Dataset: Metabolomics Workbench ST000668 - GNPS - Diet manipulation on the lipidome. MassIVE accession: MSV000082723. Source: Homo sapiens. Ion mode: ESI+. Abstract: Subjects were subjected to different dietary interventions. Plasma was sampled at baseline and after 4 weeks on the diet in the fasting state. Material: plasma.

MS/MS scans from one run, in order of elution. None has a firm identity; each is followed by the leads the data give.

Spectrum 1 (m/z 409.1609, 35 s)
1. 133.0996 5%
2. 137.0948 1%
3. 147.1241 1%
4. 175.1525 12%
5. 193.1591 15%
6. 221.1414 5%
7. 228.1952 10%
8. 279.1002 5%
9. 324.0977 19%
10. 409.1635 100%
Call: Best ion formula, uncertain: C22H26NaO6+. Another ion of the same compound would help confirm this.

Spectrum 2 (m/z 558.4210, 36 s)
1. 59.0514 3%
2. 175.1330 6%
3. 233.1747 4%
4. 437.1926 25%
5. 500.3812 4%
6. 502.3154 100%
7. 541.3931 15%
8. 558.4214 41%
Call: Best ion formula, uncertain: C27H60NO10+. Much of the strong signal is not assigned to this ion.

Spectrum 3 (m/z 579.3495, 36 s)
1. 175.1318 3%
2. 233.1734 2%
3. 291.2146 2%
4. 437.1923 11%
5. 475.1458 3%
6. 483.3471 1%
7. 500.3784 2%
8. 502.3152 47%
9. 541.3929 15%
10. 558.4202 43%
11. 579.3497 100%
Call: Best ion formula, uncertain: C27H56KO10+. Another ion of the same compound would help confirm this.

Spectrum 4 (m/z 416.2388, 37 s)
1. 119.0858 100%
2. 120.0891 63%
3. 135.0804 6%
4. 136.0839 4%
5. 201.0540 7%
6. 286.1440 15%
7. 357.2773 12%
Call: Formula candidates: C19H34N3O7+ (83% of fragment height). By mass alone: 119.0858 C9H11+.

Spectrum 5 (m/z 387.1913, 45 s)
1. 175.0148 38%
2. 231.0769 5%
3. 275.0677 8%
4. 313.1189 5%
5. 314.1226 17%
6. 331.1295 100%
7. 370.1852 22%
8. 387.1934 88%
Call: Formula candidates: C19H32O6P+ (73% of fragment height). Neutral losses: C4H8 to 331.1295.

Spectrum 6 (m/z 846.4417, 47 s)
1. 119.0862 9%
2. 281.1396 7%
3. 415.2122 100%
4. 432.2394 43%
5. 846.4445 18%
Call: Best ion formula, uncertain: C48H64NO12+. Another ion of the same compound would help confirm this. Estimated probability 0.59.
Peak formulas, by exact mass: 119.0862: C9H11+; 281.1396: C15H21O5+; 415.2122: C24H31O6+; 432.2394: C24H34NO6+; 846.4445: C48H64NO12+ (precursor)

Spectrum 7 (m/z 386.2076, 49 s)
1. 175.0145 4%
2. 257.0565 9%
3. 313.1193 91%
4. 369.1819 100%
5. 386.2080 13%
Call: Best ion formula, uncertain: C19H33NO5P+. Estimated probability 0.57.
Peak formulas, by exact mass: 175.0145: C6H8O4P+; 257.0565: C11H14O5P+; 313.1193: C15H22O5P+ loss of C4H11N; 369.1819: C19H30O5P+ loss of NH3; 386.2080: C19H33NO5P+ (precursor)

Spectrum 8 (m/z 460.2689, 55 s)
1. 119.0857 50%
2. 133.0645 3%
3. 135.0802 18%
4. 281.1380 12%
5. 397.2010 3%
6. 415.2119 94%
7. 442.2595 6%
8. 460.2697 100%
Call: Best ion formula, uncertain: C26H38NO6+. Estimated probability 0.59.
Peak formulas, by exact mass: 119.0857: C9H11+; 135.0802: C9H11O+; 281.1380: C15H21O5+; 415.2119: C24H31O6+ loss of C2H7N; 442.2595: C26H36NO5+ loss of H2O; 460.2697: C26H38NO6+ (precursor)

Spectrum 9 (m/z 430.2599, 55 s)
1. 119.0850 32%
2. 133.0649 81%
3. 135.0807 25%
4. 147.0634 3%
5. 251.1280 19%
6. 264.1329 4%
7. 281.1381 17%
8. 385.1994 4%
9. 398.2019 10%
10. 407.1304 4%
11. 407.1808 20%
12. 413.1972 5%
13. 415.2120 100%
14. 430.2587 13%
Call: By mass alone: 135.0807 C9H11O+, 119.0850 C9H11+.

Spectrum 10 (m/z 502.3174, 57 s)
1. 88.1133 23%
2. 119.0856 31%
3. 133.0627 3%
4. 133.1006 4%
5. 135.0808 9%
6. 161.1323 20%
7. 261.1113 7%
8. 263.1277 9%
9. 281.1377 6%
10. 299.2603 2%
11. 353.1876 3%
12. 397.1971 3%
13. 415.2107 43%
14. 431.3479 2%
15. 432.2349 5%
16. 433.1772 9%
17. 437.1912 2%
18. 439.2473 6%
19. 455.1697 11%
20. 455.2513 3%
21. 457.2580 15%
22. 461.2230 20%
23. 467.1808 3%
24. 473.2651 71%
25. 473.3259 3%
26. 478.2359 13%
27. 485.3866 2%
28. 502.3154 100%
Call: Best ion formula, uncertain: C29H44NO6+.

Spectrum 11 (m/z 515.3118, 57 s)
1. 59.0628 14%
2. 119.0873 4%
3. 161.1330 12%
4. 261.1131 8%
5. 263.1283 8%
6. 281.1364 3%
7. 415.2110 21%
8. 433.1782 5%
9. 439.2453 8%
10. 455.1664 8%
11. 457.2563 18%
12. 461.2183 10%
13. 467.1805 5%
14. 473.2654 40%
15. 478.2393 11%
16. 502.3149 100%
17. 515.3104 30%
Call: Neutral losses: C3H6 to 473.2654. By mass alone: 161.1330 C12H17+.

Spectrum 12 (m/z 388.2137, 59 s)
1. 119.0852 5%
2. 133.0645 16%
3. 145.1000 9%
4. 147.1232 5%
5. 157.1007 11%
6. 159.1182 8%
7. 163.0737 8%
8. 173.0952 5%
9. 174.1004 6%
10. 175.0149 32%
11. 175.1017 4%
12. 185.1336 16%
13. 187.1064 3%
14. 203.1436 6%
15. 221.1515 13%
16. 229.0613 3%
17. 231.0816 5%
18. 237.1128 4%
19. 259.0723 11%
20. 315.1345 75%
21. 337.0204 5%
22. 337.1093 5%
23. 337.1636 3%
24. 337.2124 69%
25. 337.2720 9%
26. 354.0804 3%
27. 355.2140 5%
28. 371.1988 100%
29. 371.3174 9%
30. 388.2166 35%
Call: Neutral losses: C8H13NO5 to 185.1336. By mass alone: 157.1007 C12H13+.

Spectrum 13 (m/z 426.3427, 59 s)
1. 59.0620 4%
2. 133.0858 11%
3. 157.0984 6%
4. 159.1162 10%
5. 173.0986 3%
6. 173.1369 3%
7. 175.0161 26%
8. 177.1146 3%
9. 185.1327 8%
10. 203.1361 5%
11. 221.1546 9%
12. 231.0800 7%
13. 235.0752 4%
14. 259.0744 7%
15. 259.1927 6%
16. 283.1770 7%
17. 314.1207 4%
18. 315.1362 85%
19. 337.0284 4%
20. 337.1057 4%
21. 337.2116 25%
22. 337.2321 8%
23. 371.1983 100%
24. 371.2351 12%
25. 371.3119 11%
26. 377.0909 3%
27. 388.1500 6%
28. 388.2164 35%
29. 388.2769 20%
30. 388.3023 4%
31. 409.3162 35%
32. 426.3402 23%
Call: Best ion formula, uncertain: C21H48NO7+. This spectrum alone may not be enough to confirm it. Much of the strong signal is not assigned to this ion.

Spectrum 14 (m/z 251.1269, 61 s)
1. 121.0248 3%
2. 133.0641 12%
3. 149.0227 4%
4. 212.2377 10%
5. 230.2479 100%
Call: Best ion formula, uncertain: C14H19O4+. May be an in-source fragment. Much of the strong signal is not assigned to this ion.

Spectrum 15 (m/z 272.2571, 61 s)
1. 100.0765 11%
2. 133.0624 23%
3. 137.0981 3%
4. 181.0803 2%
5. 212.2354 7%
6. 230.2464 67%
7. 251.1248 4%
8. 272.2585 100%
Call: Best ion formula, uncertain: C16H34NO2+. Estimated probability 0.80.
Candidates for C16H33NO2 [M+H]+, with the chance of each: 12-(dimethylamino)dodecyl acetate, CC(=O)OCCCCCCCCCCCCN(C)C, p=27%; N-dodecyl-N-(2-hydroxyethyl)acetamide, CCCCCCCCCCCCN(CCO)C(C)=O, p=16%; delmopinol, CCCC(CCC)CCCC1COCCN1CCO, p=8%; something else, p=49%
Peak formulas, by exact mass: 100.0765: C5H10NO+; 230.2464: C14H32NO+ loss of C2H2O; 272.2585: C16H34NO2+ (precursor)

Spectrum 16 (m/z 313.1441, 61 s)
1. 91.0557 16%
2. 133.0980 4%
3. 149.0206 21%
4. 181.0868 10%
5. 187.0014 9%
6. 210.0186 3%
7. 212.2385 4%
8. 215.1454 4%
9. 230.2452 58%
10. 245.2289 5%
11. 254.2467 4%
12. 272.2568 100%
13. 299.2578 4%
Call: Best ion formula, uncertain: C19H21O4+. This scan alone may not settle the call. Much of the strong signal is not assigned to this ion.
